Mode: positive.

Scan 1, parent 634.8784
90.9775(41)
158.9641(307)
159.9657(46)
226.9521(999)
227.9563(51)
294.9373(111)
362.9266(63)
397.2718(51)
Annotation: Likely inorganic or metal-containing ion. Elutes at 2606 s.

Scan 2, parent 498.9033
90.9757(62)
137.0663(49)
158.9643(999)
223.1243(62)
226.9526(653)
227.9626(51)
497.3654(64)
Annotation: Likely inorganic or metal-containing ion. Elutes at 2607 s.

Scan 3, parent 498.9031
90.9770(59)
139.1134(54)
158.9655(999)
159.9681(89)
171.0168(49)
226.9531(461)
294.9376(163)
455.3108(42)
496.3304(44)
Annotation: Likely inorganic or metal-containing ion. Elutes at 2609 s.

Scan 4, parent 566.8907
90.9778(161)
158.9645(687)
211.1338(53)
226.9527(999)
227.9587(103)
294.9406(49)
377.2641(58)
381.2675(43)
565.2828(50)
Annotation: Likely inorganic or metal-containing ion. Elutes at 2609 s.

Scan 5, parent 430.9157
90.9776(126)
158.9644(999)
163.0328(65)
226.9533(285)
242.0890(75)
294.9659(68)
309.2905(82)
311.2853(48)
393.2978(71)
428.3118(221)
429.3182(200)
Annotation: Likely inorganic or metal-containing ion. Elutes at 2610 s.

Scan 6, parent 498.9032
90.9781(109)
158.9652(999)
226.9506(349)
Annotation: Likely inorganic or metal-containing ion. Elutes at 2610 s.

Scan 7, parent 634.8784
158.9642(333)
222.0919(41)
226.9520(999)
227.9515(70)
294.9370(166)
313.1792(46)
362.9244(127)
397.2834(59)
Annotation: Likely inorganic or metal-containing ion. Elutes at 2610 s.

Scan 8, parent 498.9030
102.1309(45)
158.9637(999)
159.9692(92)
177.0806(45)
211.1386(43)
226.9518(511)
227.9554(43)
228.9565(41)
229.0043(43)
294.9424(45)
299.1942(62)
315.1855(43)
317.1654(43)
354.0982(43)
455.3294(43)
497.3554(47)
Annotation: Likely inorganic or metal-containing ion. Elutes at 2611 s.

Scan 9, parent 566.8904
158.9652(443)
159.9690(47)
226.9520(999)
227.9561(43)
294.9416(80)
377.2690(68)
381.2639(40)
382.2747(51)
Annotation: Likely inorganic or metal-containing ion. Elutes at 2612 s.

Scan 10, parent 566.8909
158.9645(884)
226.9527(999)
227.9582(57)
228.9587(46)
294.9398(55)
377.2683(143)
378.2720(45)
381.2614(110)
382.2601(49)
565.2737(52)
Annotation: Likely inorganic or metal-containing ion. Elutes at 2613 s.

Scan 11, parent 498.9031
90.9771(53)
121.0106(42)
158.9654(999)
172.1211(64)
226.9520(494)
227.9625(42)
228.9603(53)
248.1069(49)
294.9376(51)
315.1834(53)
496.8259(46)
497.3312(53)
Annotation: Likely inorganic or metal-containing ion. Elutes at 2614 s.

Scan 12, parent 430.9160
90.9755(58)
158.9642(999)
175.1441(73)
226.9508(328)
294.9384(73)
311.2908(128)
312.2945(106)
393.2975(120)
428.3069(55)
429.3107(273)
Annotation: Likely inorganic or metal-containing ion. Elutes at 2616 s.

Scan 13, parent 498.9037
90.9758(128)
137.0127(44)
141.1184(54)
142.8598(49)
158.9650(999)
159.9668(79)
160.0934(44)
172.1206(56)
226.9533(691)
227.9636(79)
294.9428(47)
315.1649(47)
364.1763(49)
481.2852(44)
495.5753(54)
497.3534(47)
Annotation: Likely inorganic or metal-containing ion. Elutes at 2616 s.

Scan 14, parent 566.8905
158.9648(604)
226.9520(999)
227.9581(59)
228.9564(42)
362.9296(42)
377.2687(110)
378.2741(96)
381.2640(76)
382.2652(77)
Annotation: Likely inorganic or metal-containing ion. Elutes at 2616 s.

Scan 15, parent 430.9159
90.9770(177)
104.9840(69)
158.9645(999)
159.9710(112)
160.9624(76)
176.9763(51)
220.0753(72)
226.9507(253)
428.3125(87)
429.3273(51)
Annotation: Likely inorganic or metal-containing ion. Elutes at 2617 s.

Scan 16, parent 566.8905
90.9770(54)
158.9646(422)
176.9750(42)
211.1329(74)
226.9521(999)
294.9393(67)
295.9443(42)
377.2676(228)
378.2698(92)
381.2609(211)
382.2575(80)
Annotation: Reads as salt cluster ion (C8O8F12Na5+). Elutes at 2617 s.

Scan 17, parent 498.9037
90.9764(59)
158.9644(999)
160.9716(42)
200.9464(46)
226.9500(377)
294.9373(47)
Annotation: Likely inorganic or metal-containing ion. Elutes at 2619 s.

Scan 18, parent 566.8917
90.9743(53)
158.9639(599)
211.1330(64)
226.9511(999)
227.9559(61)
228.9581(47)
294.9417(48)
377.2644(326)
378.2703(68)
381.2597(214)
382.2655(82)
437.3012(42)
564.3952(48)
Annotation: Reads as salt cluster ion (C8O8F12Na5+). Elutes at 2619 s.

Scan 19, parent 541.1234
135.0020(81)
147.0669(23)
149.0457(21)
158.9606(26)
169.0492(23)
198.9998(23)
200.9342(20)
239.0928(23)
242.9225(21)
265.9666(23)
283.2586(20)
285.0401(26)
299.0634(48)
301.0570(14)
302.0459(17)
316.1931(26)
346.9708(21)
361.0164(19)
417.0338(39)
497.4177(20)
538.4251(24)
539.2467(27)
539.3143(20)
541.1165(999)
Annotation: Low-mass fragments fit 149.0457 C6H5N4O+, 147.0669 C7H7N4+. Elutes at 2620 s.

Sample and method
Sample origin: Pseudomonas aeruginosa
Instrument: maXis
Preparation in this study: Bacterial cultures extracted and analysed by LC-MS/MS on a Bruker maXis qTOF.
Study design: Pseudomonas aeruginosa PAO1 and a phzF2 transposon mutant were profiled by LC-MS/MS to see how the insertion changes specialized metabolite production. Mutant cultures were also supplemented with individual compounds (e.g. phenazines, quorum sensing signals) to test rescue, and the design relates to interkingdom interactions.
Genotype: phzF2 transposon insertion mutant
Strain: PAO1 phzF2 transposon mutant
Dataset: Paeruginosa PAO1 - PhzF2 metabolomics
Accession: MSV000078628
